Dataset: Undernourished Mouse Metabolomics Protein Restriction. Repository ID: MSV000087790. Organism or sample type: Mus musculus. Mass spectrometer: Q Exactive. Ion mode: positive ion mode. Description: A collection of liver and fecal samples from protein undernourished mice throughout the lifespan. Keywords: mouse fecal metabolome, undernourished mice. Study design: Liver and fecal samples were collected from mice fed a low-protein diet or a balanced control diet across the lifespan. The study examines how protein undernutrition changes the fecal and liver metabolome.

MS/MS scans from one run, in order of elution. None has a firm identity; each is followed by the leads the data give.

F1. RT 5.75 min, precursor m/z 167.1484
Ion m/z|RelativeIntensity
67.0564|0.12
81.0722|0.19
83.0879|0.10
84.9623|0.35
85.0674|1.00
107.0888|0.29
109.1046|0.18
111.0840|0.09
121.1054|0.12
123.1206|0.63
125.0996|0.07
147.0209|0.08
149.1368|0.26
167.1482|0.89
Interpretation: Mass differences fit H2O to 149.1368, C2H6O to 121.1054. Formula: undetermined. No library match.

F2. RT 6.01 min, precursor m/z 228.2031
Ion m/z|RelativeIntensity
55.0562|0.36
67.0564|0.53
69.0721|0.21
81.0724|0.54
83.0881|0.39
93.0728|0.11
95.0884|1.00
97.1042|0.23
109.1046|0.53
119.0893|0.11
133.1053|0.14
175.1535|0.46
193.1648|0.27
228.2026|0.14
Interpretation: Mass differences fit H2O + NH3 to 193.1648. Formula: undetermined. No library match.

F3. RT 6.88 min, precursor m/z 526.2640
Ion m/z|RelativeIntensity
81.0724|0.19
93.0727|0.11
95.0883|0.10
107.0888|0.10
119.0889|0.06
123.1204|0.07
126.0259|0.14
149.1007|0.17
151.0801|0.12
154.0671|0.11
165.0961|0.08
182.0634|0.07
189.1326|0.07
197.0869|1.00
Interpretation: Best ion formula, uncertain: C26H40NO10+. The call may need more than this one scan.

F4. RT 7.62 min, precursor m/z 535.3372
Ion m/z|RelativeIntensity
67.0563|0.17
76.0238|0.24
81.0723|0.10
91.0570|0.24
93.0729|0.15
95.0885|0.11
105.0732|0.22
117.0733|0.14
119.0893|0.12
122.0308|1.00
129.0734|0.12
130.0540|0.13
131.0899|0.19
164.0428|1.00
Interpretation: Best ion formula, uncertain: C29H47N2O7+.

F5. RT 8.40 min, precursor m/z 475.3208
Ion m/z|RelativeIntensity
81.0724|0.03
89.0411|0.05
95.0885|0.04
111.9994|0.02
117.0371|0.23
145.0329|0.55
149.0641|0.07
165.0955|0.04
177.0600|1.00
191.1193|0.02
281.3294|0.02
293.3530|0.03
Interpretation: Candidate ion formulas, none certain: C24H47N2O5S+ (score 0.16, explains 76%). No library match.

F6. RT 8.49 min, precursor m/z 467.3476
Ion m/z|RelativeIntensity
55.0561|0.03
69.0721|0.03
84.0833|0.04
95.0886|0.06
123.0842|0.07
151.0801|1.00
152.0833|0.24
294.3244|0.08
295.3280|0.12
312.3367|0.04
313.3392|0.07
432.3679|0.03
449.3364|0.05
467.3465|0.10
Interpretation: Best ion formula, uncertain: C29H48NaO3+. Another ion of the same compound would help confirm this. Some main peaks are unassigned, so the spectrum may be mixed.

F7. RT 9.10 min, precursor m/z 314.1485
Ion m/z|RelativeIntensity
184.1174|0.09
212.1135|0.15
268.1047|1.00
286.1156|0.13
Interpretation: Mass differences fit C2H4 to 286.1156, C2H6O to 268.1047. Formula: undetermined. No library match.

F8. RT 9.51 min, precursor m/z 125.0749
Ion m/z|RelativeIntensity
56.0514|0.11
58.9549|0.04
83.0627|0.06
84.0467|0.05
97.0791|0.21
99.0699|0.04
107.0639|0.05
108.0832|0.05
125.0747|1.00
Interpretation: Mass differences fit H2O to 107.0639, CO to 97.0791. Formula: undetermined. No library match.

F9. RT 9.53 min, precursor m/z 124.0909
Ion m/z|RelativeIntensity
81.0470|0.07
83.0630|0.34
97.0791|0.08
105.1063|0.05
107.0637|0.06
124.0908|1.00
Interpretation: Mass differences fit NH3 to 107.0637, HCN to 97.0791. Formula: undetermined. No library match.
